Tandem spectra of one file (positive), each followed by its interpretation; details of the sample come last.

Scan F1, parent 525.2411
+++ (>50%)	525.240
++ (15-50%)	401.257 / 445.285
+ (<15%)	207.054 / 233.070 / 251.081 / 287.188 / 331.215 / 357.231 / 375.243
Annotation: Neutral losses: SO3 to 445.285. Retention time: 361 s.

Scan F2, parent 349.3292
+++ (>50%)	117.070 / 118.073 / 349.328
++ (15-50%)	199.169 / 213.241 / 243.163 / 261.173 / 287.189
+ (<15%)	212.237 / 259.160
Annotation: Tentative composition C23H42NO+. What was isolated is the M+1 isotope of that ion. Retention time: 336 s.

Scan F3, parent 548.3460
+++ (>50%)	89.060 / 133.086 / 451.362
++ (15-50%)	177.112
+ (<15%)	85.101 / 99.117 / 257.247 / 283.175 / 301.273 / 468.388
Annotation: [M+NH4]+ of C24H50O10S; a weak lead is CCCCCCCCCCCCOCCOCCOCCOCCOCCOCCOS(=O)(=O)O or something close to it. Likely class: Organic sulfuric acids and derivatives. Confidence 0.70. Retention time: 362 s.
Fragment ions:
85.101 C6H13+
89.060 C4H9O2+
133.086 C6H13O3+
177.112 C8H17O4+
257.247 C16H33O2+
283.175 C12H27O7+
301.273 C18H37O3+
451.362 C24H51O7+ (loss of H3NO3S)
Structure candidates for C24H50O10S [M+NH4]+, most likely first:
CCCCCCCCCCCCOCCOCCOCCOCCOCCOCCOS(=O)(=O)O: 0.70
none of these: 0.30

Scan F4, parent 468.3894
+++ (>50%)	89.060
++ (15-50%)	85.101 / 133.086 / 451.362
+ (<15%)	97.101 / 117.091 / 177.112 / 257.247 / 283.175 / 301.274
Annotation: Ion C24H54NO7+, likely [M+NH4]+ of C24H50O7; structure open. Likely class: Organooxygen compounds. Confidence 0.82. Retention time: 362 s.
Fragment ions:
85.101 C6H13+
257.247 C16H33O2+
283.175 C12H27O7+
451.362 C24H51O7+ (loss of NH3)
Structure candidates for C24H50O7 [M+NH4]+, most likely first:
Hexaethylene glycol monododecyl ether, CCCCCCCCCCCCOCCOCCOCCOCCOCCOCCO: 0.38
CCCCCCCCCCC(C)OCCOCCOCCOCCOCCOCCO (in silico): 0.05
none of these: 0.57

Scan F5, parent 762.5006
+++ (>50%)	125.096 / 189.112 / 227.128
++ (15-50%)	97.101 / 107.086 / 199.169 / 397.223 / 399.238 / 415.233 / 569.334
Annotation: Ion C39H72NO13+, likely [M+NH4]+ of C39H68O13; structure open. Confidence 0.75. Retention time: 334 s.
Fragment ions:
97.101 C7H13+
107.086 C8H11+
125.096 C8H13O+
189.112 C9H17O4+
199.169 C12H23O2+
227.128 C12H19O4+
397.223 C21H33O7+
399.238 C21H35O7+
415.233 C21H35O8+

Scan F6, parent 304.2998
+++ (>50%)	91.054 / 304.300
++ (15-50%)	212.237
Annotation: Benzododecinium, CCCCCCCCCCCC[N+](C)(C)Cc1ccccc1 or a close isomer (C21H38N, [M]+). Likely class: Benzene and substituted derivatives. Confidence 0.97. Retention time: 356 s.
Fragment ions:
91.054 C7H7+
212.237 C14H30N+ (loss of C7H8)
304.300 precursor
Structure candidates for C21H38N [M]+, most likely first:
Benzododecinium, CCCCCCCCCCCC[N+](C)(C)Cc1ccccc1: 0.97
none of these: 0.03

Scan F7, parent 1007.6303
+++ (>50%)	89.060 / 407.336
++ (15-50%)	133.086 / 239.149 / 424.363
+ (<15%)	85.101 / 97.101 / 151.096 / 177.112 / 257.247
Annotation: Fragments with one fitting formula: 133.086 C6H13O3+, 89.060 C4H9O2+, 85.101 C6H13+. Possible markers: 133.086 (polyethylene glycol unit), 89.060 (polyethylene glycol unit). Retention time: 359 s.

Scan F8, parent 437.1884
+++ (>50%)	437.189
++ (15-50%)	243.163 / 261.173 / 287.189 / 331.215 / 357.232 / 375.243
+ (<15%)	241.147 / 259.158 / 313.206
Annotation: Neutral losses: SO3 to 357.232. Retention time: 351 s.

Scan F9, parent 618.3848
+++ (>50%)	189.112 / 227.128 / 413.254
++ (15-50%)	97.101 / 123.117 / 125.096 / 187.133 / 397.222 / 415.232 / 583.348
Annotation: Tentative composition C31H56NO11+. Retention time: 336 s.
Fragment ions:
97.101 C7H13+
123.117 C9H15+
125.096 C8H13O+
187.133 C10H19O3+
189.112 C9H17O4+
227.128 C12H19O4+
397.222 C21H33O7+
413.254 C22H37O7+
415.232 C21H35O8+
583.348 C31H51O10+ (loss of H2O + NH3)

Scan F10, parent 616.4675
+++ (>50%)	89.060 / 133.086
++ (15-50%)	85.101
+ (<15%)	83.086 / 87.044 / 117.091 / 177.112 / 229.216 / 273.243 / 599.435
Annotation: Fragments with one fitting formula: 133.086 C6H13O3+, 117.091 C6H13O2+, 89.060 C4H9O2+, 87.044 C4H7O2+, 85.101 C6H13+, 83.086 C6H11+. Possible markers: 133.086 (polyethylene glycol unit), 89.060 (polyethylene glycol unit). Retention time: 352 s.

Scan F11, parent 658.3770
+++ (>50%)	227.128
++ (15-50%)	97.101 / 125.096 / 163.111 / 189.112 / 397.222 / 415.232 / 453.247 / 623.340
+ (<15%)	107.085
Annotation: Tentative composition C33H56NO12+. A better scan would help confirm this. Confidence 0.67. Retention time: 334 s.
Fragment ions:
97.101 C7H13+
107.085 C8H11+
125.096 C8H13O+
163.111 C11H15O+
189.112 C9H17O4+
227.128 C12H19O4+
397.222 C21H33O7+
415.232 C21H35O8+
453.247 C24H37O8+

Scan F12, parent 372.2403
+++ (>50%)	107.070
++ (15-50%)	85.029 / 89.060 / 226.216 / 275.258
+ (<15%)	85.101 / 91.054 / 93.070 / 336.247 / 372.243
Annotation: [M+NH4]+ of C16H34O6S; a weak lead is 2-(2-dodecoxyethoxy)ethyl hydrogen sulfate, CCCCCCCCCCCCOCCOCCOS(=O)(=O)O or something close to it. Confidence 0.60. Retention time: 342 s.
Fragment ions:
85.029 C4H5O2+
85.101 C6H13+
89.060 C4H9O2+
91.054 C7H7+
93.070 C7H9+
107.070 C4H11O3+
226.216 C14H28NO+
275.258 C16H35O3+ (loss of H3NO3S)
372.243 precursor
Structure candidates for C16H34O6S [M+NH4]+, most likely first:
2-(2-dodecoxyethoxy)ethyl hydrogen sulfate, CCCCCCCCCCCCOCCOCCOS(=O)(=O)O: 0.60
none of these: 0.40

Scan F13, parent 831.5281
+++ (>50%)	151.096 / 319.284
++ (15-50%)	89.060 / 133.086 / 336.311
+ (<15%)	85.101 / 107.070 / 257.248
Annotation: Fragments with one fitting formula: 151.096 C6H15O4+, 133.086 C6H13O3+, 89.060 C4H9O2+, 85.101 C6H13+. Possible markers: 133.086 (polyethylene glycol unit), 89.060 (polyethylene glycol unit). Retention time: 350 s.

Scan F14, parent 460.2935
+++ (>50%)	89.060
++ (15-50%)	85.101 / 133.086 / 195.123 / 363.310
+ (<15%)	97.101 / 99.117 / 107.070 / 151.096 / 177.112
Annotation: [M+NH4]+ of C20H42O8S; probably CCCCCCCCCCCCOCCOCCOCCOCCOS(=O)(=O)O or a near isomer. Likely class: Organic sulfuric acids and derivatives. Confidence 0.75. Retention time: 353 s.
Fragment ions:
85.101 C6H13+
89.060 C4H9O2+
107.070 C4H11O3+
133.086 C6H13O3+
151.096 C6H15O4+
177.112 C8H17O4+
195.123 C8H19O5+
363.310 C20H43O5+ (loss of H3NO3S)
Structure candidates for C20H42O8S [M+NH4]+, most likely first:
CCCCCCCCCCCCOCCOCCOCCOCCOS(=O)(=O)O: 0.75
none of these: 0.25

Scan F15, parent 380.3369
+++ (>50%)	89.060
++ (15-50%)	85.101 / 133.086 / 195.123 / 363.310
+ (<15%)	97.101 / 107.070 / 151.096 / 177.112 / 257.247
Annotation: [M+NH4]+ of C20H42O5; probably 3,6,9,12-Tetraoxatetracosan-1-ol, CCCCCCCCCCCCOCCOCCOCCOCCO or a near isomer. Likely class: Organooxygen compounds. Confidence 0.83. Retention time: 353 s.
Fragment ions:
85.101 C6H13+
107.070 C4H11O3+
151.096 C6H15O4+
195.123 C8H19O5+
363.310 C20H43O5+ (loss of NH3)
Structure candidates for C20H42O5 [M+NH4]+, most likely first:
3,6,9,12-Tetraoxatetracosan-1-ol, CCCCCCCCCCCCOCCOCCOCCOCCO: 0.83
2-[2-[2-[2-(3-methylundecoxy)ethoxy]ethoxy]ethoxy]ethanol, CCCCCCCCC(C)CCOCCOCCOCCOCCO: 0.06
none of these: 0.11

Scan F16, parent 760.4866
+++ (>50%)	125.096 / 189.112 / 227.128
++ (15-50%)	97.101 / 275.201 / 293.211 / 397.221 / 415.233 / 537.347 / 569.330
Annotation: Ion C39H70NO13+, likely [M+NH4]+ of C39H66O13; structure open. Confidence 0.87. Retention time: 347 s.
Fragment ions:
97.101 C7H13+
125.096 C8H13O+
189.112 C9H17O4+
227.128 C12H19O4+
275.201 C18H27O2+
293.211 C18H29O3+
397.221 C21H33O7+
415.233 C21H35O8+

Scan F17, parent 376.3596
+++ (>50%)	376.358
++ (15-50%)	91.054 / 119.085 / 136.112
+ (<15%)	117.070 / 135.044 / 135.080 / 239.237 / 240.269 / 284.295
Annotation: Fragments with one fitting formula: 136.112 C9H14N+, 135.080 C9H11O+, 119.085 C9H11+, 117.070 C9H9+, 91.054 C7H7+. Possible markers: 91.054 (benzyl or tropylium). Retention time: 365 s.

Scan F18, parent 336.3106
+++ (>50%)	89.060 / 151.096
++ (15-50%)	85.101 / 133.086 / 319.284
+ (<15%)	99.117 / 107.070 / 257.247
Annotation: [M+NH4]+ of C18H38O4; probably Triethylene Glycol Monododecyl Ether, CCCCCCCCCCCCOCCOCCOCCO or a near isomer. Likely class: Organooxygen compounds. Confidence 0.72. Retention time: 350 s.
Fragment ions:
85.101 C6H13+
107.070 C4H11O3+
151.096 C6H15O4+
319.284 C18H39O4+ (loss of NH3)
Structure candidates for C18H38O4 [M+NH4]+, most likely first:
Triethylene Glycol Monododecyl Ether, CCCCCCCCCCCCOCCOCCOCCO: 0.72
2-[2-[2-(10-methylundecoxy)ethoxy]ethoxy]ethanol, CC(C)CCCCCCCCCOCCOCCOCCO: 0.06
2-[2-[2-(3-methylundecoxy)ethoxy]ethoxy]ethanol, CCCCCCCCC(C)CCOCCOCCOCCO: 0.05
2-[2-[2-(9-methylundecoxy)ethoxy]ethoxy]ethanol, CCC(C)CCCCCCCCOCCOCCOCCO: 0.04
2-[2-[2-(5-methylundecoxy)ethoxy]ethoxy]ethanol, CCCCCCC(C)CCCCOCCOCCOCCO: 0.03
none of these: 0.10

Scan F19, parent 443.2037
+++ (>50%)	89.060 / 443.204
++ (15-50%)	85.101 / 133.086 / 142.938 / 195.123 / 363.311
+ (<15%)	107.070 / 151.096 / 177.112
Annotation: Formula candidates: C18H36O10P+ 0.62; C23H32NaO7+ 0.18; C20H36KO8+ 0.08. The first would be C18H35O10P as [M+H]+. Under C18H36O10P+: main product ions: 195.123 C8H19O5+, 177.112 C8H17O4+, 151.096 C6H15O4+, 133.086 C6H13O3+, 107.070 C4H11O3+, 89.060 C4H9O2+, 85.101 C6H13+. Retention time: 351 s.

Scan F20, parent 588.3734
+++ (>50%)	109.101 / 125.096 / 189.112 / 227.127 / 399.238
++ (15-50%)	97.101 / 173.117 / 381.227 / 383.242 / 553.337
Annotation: Tentative composition C30H54NO10+. Retention time: 356 s.
Fragment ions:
97.101 C7H13+
109.101 C8H13+
125.096 C8H13O+
173.117 C9H17O3+
189.112 C9H17O4+
227.127 C12H19O4+
381.227 C21H33O6+
383.242 C21H35O6+
399.238 C21H35O7+
553.337 C30H49O9+ (loss of H2O + NH3)

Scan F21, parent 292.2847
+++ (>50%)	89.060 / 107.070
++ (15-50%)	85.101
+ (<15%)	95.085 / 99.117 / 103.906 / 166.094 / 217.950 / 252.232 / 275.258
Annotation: [M+NH4]+ of C16H34O3; a weak lead is 2-(2-dodecoxyethoxy)ethanol, CCCCCCCCCCCCOCCOCCO or something close to it. Likely class: Organooxygen compounds. Confidence 0.54. Retention time: 343 s.
Fragment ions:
85.101 C6H13+
107.070 C4H11O3+
275.258 C16H35O3+ (loss of NH3)
Structure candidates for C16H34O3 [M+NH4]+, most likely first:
2-(2-dodecoxyethoxy)ethanol, CCCCCCCCCCCCOCCOCCO: 0.54
2-[2-(10-methylundecoxy)ethoxy]ethanol, CC(C)CCCCCCCCCOCCOCCO: 0.04
2-[2-(9-methylundecoxy)ethoxy]ethanol, CCC(C)CCCCCCCCOCCOCCO: 0.03
none of these: 0.39

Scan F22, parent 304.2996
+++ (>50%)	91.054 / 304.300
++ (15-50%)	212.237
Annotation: Benzododecinium, CCCCCCCCCCCC[N+](C)(C)Cc1ccccc1 or a close isomer (C21H38N, [M]+). Likely class: Benzene and substituted derivatives. Confidence 0.97. Retention time: 350 s.
Fragment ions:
91.054 C7H7+
212.237 C14H30N+ (loss of C7H8)
304.300 precursor
Structure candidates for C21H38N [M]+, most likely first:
Benzododecinium, CCCCCCCCCCCC[N+](C)(C)Cc1ccccc1: 0.97
none of these: 0.03

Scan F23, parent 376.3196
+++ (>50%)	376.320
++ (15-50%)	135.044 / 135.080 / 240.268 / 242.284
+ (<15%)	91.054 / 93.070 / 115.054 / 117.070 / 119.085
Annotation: Fragments with one fitting formula: 135.080 C9H11O+, 119.085 C9H11+, 117.070 C9H9+. Retention time: 361 s.

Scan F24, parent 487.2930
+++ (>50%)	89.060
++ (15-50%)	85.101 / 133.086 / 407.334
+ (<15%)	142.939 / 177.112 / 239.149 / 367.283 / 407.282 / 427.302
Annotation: [M+H]+ of C22H46O9S; a weak lead is C12-alkyl-5-ethoxy-sulfate, CCCCCCCCCCCCOCCOCCOCCOCCOCCOS(=O)(=O)O or something close to it. Likely class: Organic sulfuric acids and derivatives. Confidence 0.58. Retention time: 360 s.
Fragment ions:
85.101 C6H13+
89.060 C4H9O2+
133.086 C6H13O3+
177.112 C8H17O4+
239.149 C10H23O6+
407.282 C21H43O5S+ (loss of CH4O4)
Structure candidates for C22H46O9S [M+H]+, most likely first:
C12-alkyl-5-ethoxy-sulfate, CCCCCCCCCCCCOCCOCCOCCOCCOCCOS(=O)(=O)O: 0.58
none of these: 0.42

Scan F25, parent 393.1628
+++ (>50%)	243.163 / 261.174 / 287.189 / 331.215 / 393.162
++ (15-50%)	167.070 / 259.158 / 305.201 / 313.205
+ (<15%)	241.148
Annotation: Neutral losses: SO3 to 313.205. Retention time: 345 s.

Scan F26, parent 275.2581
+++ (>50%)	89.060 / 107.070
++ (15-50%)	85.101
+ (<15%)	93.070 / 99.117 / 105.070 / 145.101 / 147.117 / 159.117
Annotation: [M+H]+ of C16H34O3; a weak lead is 2-(2-dodecoxyethoxy)ethanol, CCCCCCCCCCCCOCCOCCO or something close to it. Likely class: Organooxygen compounds. Confidence 0.52. Retention time: 344 s.
Fragment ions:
85.101 C6H13+
107.070 C4H11O3+
Structure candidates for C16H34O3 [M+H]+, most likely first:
2-(2-dodecoxyethoxy)ethanol, CCCCCCCCCCCCOCCOCCO: 0.44
none of these: 0.56

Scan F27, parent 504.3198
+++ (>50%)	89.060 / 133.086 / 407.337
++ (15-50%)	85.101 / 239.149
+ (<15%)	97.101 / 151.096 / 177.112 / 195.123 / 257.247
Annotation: [M+NH4]+ of C22H46O9S; probably C12-alkyl-5-ethoxy-sulfate, CCCCCCCCCCCCOCCOCCOCCOCCOCCOS(=O)(=O)O or a near isomer. Likely class: Organic sulfuric acids and derivatives. Confidence 0.74. Retention time: 358 s.
Fragment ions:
85.101 C6H13+
89.060 C4H9O2+
133.086 C6H13O3+
151.096 C6H15O4+
177.112 C8H17O4+
239.149 C10H23O6+
257.247 C16H33O2+
407.337 C22H47O6+ (loss of H3NO3S)
Structure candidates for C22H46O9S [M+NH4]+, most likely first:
C12-alkyl-5-ethoxy-sulfate, CCCCCCCCCCCCOCCOCCOCCOCCOCCOS(=O)(=O)O: 0.74
none of these: 0.26

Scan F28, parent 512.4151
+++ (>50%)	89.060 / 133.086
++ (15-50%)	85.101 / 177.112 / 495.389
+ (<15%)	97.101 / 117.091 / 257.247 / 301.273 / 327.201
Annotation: [M+NH4]+ of C26H54O8; probably Dodecylheptaglycol, CCCCCCCCCCCCOCCOCCOCCOCCOCCOCCOCCO or a near isomer. Likely class: Organooxygen compounds. Confidence 0.70. Retention time: 365 s.
Fragment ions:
85.101 C6H13+
89.060 C4H9O2+
97.101 C7H13+
117.091 C6H13O2+
133.086 C6H13O3+
177.112 C8H17O4+
257.247 C16H33O2+
327.201 C14H31O8+
495.389 C26H55O8+ (loss of NH3)
Structure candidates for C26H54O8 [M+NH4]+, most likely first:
Dodecylheptaglycol, CCCCCCCCCCCCOCCOCCOCCOCCOCCOCCOCCO: 0.70
none of these: 0.30

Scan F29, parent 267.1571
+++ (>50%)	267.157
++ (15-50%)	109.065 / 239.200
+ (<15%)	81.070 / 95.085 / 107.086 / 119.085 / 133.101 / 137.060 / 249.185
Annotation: Composition C13H24NaO4+; not identified further. Likely class: Fatty Acyls. This ion alone may not settle the call. Confidence 0.93. Retention time: 340 s.
Fragment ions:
81.070 C6H9+
95.085 C7H11+
107.086 C8H11+
109.065 C7H9O+
119.085 C9H11+
133.101 C10H13+
137.060 C8H9O2+
267.157 precursor

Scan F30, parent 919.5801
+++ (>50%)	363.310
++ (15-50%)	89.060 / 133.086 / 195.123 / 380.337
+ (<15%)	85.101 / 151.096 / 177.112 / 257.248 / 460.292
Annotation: Fragments with one fitting formula: 133.086 C6H13O3+, 89.060 C4H9O2+, 85.101 C6H13+. Possible markers: 133.086 (polyethylene glycol unit), 89.060 (polyethylene glycol unit). Retention time: 353 s.

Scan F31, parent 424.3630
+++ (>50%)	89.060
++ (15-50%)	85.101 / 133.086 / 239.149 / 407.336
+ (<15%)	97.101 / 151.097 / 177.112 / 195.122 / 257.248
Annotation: [M+NH4]+ of C22H46O6; probably Laureth-5, CCCCCCCCCCCCOCCOCCOCCOCCOCCO or a near isomer. Likely class: Organooxygen compounds. Confidence 0.82. Retention time: 364 s.
Fragment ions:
85.101 C6H13+
239.149 C10H23O6+
407.336 C22H47O6+ (loss of NH3)
Structure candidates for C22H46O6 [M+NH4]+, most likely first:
Laureth-5, CCCCCCCCCCCCOCCOCCOCCOCCOCCO: 0.82
none of these: 0.18

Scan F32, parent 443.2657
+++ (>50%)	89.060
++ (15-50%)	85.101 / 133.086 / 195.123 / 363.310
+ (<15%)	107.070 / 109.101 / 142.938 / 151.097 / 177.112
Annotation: [M+H]+ of C20H42O8S; probably CCCCCCCCCCCCOCCOCCOCCOCCOS(=O)(=O)O or a near isomer. Likely class: Organic sulfuric acids and derivatives. Confidence 0.72. Retention time: 355 s.
Fragment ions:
85.101 C6H13+
89.060 C4H9O2+
107.070 C4H11O3+
109.101 C8H13+
133.086 C6H13O3+
151.097 C6H15O4+
177.112 C8H17O4+
195.123 C8H19O5+
363.310 C20H43O5+ (loss of SO3)
Structure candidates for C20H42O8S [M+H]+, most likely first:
CCCCCCCCCCCCOCCOCCOCCOCCOS(=O)(=O)O: 0.72
none of these: 0.28

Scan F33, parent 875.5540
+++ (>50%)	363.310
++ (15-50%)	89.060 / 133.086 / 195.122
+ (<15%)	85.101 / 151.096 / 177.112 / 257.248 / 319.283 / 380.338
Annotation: Fragments with one fitting formula: 151.096 C6H15O4+, 133.086 C6H13O3+, 89.060 C4H9O2+, 85.101 C6H13+. Possible markers: 133.086 (polyethylene glycol unit), 89.060 (polyethylene glycol unit). Retention time: 352 s.

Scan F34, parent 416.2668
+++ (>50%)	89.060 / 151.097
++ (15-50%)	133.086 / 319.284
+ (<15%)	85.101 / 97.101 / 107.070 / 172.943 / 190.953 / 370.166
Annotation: [M+NH4]+ of C18H38O7S; a weak lead is 2-[2-(2-dodecoxyethoxy)ethoxy]ethyl hydrogen sulfate, CCCCCCCCCCCCOCCOCCOCCOS(=O)(=O)O or something close to it. Likely class: Organic sulfuric acids and derivatives. Confidence 0.69. Retention time: 355 s.
Fragment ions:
85.101 C6H13+
89.060 C4H9O2+
107.070 C4H11O3+
133.086 C6H13O3+
151.097 C6H15O4+
319.284 C18H39O4+ (loss of H3NO3S)
Structure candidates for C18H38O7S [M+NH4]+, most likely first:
2-[2-(2-dodecoxyethoxy)ethoxy]ethyl hydrogen sulfate, CCCCCCCCCCCCOCCOCCOCCOS(=O)(=O)O: 0.69
none of these: 0.31

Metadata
Source given for the study: Homo sapiens
MS platform: Q Exactive
Material: surface swab
Setting: house
Extract: ethanol
Dataset: Homechem LCMS data
